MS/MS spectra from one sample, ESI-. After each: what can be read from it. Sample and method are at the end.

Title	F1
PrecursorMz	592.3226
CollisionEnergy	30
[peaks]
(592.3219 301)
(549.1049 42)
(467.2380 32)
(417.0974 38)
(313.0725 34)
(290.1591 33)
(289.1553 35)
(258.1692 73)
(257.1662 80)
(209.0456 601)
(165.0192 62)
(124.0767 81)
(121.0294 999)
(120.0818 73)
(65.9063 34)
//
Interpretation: C33H43N4O6-; most likely C33H44N4O6 as [M-H]-. No structure assigned. Class: Tetrapyrroles and derivatives. What was isolated is the M+1 isotope of that ion. Elutes at 12.4 min.

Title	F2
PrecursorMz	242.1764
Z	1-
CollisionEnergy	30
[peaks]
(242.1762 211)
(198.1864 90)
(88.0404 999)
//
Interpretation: Tentatively Ala-C10:0, CCCCCCCCCC(=O)NC(C)C(=O)O or a related isomer (C13H25NO3, [M-H]-). Elutes at 12.6 min.

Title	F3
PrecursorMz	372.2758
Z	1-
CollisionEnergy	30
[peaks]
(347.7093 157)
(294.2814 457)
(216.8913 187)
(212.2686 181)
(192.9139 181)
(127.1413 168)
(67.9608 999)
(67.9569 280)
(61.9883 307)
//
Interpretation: Tentative composition C20H38NO5-. Some main peaks are unassigned, so the spectrum may be mixed. Elutes at 12.6 min.

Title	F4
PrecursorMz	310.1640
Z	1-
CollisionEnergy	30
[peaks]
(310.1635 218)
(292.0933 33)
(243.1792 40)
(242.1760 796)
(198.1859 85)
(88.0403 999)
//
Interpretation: C14H25NNaO5-; most likely C13H25NO3 as [M-H+HCOONa]-. No structure assigned. Class: Carboxylic acids and derivatives. Another ion of the same compound would help confirm this. Elutes at 12.6 min.

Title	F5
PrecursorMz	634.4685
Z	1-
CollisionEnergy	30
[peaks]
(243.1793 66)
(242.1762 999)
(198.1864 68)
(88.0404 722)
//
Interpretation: Ranked ion formulas (unconfirmed): C37H64NO7- (score 0.58, explains 85%). Top candidate: [M-H]- of C37H65NO7. Elutes at 12.6 min.

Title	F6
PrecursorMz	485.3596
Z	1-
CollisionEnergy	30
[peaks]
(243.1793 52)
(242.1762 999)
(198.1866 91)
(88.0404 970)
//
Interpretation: Tentative composition C26H49N2O6-. Elutes at 12.6 min.

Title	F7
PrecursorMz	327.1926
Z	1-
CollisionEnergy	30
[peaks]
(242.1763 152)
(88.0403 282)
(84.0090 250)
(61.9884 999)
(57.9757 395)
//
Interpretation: Tentative composition C16H27N2O5-. The spectrum may be mixed. Elutes at 12.6 min.

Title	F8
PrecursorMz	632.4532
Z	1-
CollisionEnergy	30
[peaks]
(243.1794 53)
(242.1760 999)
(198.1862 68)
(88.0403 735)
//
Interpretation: Ranked ion formulas (unconfirmed): C37H62NO7- (score 0.87, explains 86%). Top candidate: [M-H]- of C37H63NO7. Elutes at 12.6 min.

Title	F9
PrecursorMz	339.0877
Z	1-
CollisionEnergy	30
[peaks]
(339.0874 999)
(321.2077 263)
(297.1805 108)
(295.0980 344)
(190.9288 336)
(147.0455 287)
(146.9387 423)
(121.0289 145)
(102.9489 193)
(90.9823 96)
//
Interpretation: Losses from the precursor: CO2 to 295.0980. Tentative composition C19H15O6-. Elutes at 12.7 min.

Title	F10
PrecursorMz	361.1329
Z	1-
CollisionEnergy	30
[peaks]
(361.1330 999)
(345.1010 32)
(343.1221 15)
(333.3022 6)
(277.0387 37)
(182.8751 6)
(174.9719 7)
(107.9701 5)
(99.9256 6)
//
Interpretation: Losses from the precursor: H2O to 343.1221. Ranked ion formulas (unconfirmed): C18H22N2O4P- (score 0.45, explains 56%); C16H25O7S- (score 0.44, explains 65%). Elutes at 12.7 min.

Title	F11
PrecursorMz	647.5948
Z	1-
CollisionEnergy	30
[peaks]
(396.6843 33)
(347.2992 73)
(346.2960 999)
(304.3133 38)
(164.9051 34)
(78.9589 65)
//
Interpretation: Ranked ion formulas (unconfirmed): C37H79N2O6- (score 0.13, explains 53%). Elutes at 12.7 min.

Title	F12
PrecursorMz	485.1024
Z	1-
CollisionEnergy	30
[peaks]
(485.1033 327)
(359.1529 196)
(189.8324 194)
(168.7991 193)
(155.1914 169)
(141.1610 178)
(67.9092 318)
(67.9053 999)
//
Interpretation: Likely inorganic or metal-containing ion. Elutes at 12.7 min.

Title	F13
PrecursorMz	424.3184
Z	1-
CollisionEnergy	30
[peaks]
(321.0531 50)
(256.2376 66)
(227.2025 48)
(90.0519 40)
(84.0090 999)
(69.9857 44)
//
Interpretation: Ranked ion formulas (unconfirmed): C23H42N3O4- (score 0.28, explains 47%). Elutes at 12.8 min.

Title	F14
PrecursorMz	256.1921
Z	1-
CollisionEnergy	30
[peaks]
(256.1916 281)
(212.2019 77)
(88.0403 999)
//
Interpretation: C14H26NO3-; most likely C14H27NO3 as [M-H]-. No structure assigned. Class: Carboxylic acids and derivatives. Elutes at 12.9 min.
Chance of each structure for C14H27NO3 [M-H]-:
- 2-(undecanoylamino)propanoic acid, CCCCCCCCCCC(=O)NC(C)C(=O)O (in silico), p=0.12
- N-Lauroylglycine, CCCCCCCCCCCC(=O)NCC(=O)O, p=0.03
- something else, p=0.85

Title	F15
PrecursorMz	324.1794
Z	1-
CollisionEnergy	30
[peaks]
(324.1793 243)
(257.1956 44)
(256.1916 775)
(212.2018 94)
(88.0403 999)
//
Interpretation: C15H27NNaO5-; most likely C14H27NO3 as [M-H+HCOONa]-. No structure assigned. Another ion of the same compound would help confirm this. Elutes at 12.9 min.

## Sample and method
Mass spectrometer: Thermo Scientific Q Exactive Plus
